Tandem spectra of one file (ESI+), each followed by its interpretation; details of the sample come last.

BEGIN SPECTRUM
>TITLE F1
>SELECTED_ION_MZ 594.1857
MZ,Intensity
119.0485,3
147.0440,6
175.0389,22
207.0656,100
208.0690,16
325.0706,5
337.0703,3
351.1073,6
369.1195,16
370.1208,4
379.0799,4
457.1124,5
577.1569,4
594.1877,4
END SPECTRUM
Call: Candidate ion formulas, none certain: C31H29N3NaO8+ (score 0.30, explains 94%); C27H33ClN3O10+ (score 0.11, explains 91%). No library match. Retention 1.7 min.

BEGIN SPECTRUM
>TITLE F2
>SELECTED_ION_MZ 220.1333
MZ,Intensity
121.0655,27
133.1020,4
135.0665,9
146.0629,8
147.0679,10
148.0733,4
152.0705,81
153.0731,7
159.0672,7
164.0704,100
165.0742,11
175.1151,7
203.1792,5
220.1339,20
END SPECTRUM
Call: Neutral losses: C4H8 to 164.0704, C5H8 to 152.0705. Ion C13H18NO2+, likely [M+H]+ of C13H17NO2; structure open. (p = 0.80). Retention 4.5 min.

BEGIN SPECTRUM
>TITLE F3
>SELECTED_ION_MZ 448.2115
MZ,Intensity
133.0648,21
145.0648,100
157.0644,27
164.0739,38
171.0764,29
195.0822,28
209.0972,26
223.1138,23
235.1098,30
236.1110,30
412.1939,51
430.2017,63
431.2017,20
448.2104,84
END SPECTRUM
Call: Low-mass fragments fit 171.0764 C7H11N2O3+. Formula: undetermined. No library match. Retention 3.0 min.

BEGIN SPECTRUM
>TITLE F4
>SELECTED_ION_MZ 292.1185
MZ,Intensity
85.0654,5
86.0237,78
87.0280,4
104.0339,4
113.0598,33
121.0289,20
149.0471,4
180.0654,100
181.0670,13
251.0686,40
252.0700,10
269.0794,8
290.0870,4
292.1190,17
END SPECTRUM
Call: Ion C15H18NO5+, likely [M+H]+ of C15H17NO5; structure open. (p = 0.76). Retention 5.9 min.
Ranked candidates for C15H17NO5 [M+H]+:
  46% CON=CC(=O)c1ccc(OCC=C(C)C(=O)OC)cc1
  54% not listed

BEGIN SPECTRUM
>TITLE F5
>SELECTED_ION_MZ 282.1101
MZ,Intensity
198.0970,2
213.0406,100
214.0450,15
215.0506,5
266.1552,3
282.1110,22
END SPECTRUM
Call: Ion C15H17NNaO3+, likely [M+Na]+ of C15H17NO3; structure open. (p = 0.73). Retention 3.9 min.
Ranked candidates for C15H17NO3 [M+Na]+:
  7% 3-hydroxy-1-methyl-4-(3-methylbut-2-enoxy)quinolin-2-one, CC(C)=CCOc1c(O)c(=O)n(C)c2ccccc12
  5% CC(C)=CCOc1cccc2c(O)cc(=O)n(C)c12 (in silico)
  4% CC(C)=CCOc1c(O)c2ccccc2n(C)c1=O (in silico)
  84% not listed

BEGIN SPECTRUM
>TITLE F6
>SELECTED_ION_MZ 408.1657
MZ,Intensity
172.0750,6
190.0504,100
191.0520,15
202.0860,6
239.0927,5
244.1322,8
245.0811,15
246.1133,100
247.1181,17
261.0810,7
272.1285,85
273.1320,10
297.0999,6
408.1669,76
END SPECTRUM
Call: Neutral losses: C6H10O5 to 246.1133. Ion C20H26NO8+, likely [M+H]+ of C20H25NO8; structure open. (p = 0.74). Retention 2.9 min.

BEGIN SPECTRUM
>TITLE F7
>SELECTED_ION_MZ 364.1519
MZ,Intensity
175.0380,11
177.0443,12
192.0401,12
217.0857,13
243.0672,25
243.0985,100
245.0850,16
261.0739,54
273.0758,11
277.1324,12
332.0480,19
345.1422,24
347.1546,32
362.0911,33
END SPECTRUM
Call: Best ion formula, uncertain: C20H23NNaO4+. Retention 4.5 min.

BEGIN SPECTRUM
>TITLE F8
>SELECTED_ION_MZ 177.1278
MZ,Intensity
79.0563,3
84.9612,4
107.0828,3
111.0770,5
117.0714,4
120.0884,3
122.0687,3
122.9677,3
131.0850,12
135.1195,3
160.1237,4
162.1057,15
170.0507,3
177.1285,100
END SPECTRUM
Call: Neutral losses: C2H6O to 131.0850. Low-mass fragments fit 131.0850 C10H11+. Formula: undetermined. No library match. Retention 5.1 min.

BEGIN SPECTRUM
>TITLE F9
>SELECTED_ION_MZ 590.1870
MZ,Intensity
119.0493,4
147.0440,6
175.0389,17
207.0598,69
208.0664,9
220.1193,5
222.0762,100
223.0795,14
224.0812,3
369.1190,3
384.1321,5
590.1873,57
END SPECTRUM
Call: Ion C28H32NO13+, likely [M+H]+ of C28H31NO13; structure open. (p = 0.90). Retention 2.8 min.

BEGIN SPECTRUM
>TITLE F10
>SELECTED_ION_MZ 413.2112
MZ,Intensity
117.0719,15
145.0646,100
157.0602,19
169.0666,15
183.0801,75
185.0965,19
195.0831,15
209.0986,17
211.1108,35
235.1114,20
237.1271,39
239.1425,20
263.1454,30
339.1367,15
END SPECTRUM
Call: Best ion formula, uncertain: C28H29O3+. (p = 0.80). Retention 4.0 min.

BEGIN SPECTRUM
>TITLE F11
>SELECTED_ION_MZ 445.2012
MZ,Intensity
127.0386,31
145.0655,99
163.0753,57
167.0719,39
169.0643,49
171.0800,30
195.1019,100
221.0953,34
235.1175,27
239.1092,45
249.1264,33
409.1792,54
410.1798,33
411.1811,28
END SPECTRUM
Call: Neutral losses: 2 H2O to 409.1792. Low-mass fragments fit 127.0386 C6H7O3+. Formula: undetermined. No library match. Retention 3.4 min.

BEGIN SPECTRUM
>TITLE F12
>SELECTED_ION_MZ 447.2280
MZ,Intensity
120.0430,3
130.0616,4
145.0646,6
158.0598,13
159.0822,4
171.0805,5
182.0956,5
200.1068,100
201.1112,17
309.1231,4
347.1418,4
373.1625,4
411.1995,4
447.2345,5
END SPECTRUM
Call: Best ion formula, uncertain: C27H31N2O4+. (p = 0.82). Retention 5.2 min.

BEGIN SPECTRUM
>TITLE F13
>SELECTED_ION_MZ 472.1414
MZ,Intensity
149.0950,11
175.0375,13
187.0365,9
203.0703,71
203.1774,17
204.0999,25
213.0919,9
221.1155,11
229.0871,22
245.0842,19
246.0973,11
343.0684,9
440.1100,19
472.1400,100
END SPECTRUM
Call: Formula: undetermined. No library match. Retention 3.4 min.

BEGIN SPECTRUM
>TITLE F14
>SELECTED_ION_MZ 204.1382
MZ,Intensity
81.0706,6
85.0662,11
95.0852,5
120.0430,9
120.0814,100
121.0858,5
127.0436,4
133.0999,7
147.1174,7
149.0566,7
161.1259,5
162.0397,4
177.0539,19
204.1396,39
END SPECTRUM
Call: Ion C13H18NO+, likely [M+H]+ of C13H17NO; structure open. (p = 0.76). Retention 6.1 min.

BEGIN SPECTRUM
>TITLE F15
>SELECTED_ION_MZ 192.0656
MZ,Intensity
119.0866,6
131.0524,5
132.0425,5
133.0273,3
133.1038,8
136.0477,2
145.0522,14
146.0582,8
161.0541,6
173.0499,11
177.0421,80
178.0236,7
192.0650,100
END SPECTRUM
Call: Ion C10H10NO3+, likely [M+H]+ of C10H9NO3; structure open. (p = 0.90). Retention 3.2 min.

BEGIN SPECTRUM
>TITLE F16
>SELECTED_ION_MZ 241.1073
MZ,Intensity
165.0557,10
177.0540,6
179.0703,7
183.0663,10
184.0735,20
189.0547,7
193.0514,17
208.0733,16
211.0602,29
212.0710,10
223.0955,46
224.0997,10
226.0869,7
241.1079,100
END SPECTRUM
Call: Neutral losses: H2O to 223.0955. Candidate ion formulas, none certain: C12H17O5+ (score 0.87, explains 38%). The first would be C12H16O5 as [M+H]+. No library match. Retention 3.7 min.

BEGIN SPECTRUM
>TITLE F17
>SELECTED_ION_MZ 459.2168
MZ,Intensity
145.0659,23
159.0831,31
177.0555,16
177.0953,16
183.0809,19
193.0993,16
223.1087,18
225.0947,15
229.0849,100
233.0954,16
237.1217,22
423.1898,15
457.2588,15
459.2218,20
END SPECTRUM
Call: Formula: undetermined. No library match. Retention 4.3 min.

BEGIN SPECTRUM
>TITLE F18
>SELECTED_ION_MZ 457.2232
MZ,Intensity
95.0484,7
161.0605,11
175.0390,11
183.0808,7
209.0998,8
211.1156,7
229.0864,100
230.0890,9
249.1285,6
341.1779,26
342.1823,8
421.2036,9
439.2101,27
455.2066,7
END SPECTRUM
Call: Best ion formula, uncertain: C26H33O7+. (p = 0.76). Retention 5.9 min.

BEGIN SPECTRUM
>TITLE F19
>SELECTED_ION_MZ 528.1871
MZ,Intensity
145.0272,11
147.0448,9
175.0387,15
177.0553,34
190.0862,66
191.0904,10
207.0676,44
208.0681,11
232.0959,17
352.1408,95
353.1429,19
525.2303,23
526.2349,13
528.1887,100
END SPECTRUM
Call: Best ion formula, uncertain: C27H30NO10+. Retention 3.0 min.

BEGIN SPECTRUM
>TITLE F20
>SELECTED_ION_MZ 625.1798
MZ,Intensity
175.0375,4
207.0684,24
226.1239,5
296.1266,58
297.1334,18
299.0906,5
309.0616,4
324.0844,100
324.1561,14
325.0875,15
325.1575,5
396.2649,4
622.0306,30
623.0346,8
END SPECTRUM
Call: Ion C32H30N2NaO10+, likely [2M+Na]+ of C16H15NO5; structure open. Class: Quinolines and derivatives. This ion alone may not settle the call. (p = 0.83). Retention 4.4 min.

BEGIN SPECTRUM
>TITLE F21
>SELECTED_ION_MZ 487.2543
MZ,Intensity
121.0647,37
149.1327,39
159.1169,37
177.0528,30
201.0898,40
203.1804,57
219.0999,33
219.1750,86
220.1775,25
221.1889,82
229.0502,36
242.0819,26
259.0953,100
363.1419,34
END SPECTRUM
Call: Best ion formula, uncertain: C24H39O10+. Retention 3.4 min.

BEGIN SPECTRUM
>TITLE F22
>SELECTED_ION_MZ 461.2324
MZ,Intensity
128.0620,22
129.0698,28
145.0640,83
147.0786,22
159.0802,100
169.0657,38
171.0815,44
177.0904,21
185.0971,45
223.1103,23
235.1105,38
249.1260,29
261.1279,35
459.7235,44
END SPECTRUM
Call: Low-mass fragments fit 129.0698 C10H9+. Formula: undetermined. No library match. Retention 3.9 min.

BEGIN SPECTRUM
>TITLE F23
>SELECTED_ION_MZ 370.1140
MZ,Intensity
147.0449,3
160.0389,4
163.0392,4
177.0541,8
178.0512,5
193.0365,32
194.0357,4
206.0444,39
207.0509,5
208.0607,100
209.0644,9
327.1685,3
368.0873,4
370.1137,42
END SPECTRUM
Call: Neutral losses: C6H10O5 to 208.0607. Ion C16H20NO9+, likely [M+H]+ of C16H19NO9; structure open. A better scan would help confirm this. (p = 0.77). Retention 1.2 min.
Ranked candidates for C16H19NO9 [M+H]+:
  7% O=C(O)CC1(O)C(=O)N(C2OC(CO)C(O)C(O)C2O)c2ccccc21
  4% O=C(O)CC1(OC2OC(CO)C(O)C(O)C2O)C(=O)Nc2ccccc21
  89% not listed

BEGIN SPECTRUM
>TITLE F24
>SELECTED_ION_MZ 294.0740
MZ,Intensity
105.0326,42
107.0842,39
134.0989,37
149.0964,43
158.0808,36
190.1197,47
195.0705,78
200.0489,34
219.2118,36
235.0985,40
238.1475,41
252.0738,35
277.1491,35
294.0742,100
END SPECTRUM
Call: The ion is C15H13NNaO4+. This ion alone may not settle the call. Retention 5.0 min.

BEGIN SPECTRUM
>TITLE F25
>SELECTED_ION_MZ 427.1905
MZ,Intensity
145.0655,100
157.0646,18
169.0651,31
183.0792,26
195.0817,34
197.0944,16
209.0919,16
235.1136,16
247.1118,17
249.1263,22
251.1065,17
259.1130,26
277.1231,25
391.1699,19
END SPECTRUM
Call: Neutral losses: 2 H2O to 391.1699. Best ion formula, uncertain: C28H27O4+. Retention 3.5 min.

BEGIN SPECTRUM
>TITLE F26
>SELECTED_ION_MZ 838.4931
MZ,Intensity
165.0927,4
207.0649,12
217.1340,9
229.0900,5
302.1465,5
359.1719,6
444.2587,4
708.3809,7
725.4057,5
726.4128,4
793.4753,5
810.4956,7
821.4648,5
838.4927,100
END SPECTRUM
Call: Neutral losses: NH3 to 821.4648, CO to 810.4956. Formula: undetermined. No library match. Retention 3.9 min.

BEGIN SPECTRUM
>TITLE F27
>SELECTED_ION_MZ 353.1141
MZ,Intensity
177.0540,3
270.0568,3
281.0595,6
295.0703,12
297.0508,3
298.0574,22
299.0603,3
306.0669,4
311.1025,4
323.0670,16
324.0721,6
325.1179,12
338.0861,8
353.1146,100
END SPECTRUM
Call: Neutral losses: CO to 325.1179, C2H2O to 311.1025, C4H8 to 297.0508. Candidate ion formulas, none certain: C19H17N2O5+ (score 0.23, explains 46%). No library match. Retention 4.8 min.

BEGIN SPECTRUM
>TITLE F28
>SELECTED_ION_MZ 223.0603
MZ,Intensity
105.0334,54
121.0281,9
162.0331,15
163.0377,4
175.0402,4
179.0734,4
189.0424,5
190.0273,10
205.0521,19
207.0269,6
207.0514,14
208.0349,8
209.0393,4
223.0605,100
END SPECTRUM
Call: The ion is C11H11O5+. Retention 2.3 min.

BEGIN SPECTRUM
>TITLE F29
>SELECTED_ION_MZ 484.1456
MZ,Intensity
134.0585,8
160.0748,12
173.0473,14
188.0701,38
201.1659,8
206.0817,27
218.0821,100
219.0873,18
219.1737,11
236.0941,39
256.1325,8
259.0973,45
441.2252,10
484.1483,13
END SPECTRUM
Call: Formula: undetermined. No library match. Retention 2.9 min.

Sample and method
Organism or sample type: Citrus sinensis
Instrument: maXis 4G
Study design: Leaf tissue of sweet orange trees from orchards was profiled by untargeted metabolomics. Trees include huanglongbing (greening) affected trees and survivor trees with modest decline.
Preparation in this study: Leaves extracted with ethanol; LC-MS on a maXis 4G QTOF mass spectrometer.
Run details: material: leaf; extract: ethanol; method: maXis 4G LC-MS
Data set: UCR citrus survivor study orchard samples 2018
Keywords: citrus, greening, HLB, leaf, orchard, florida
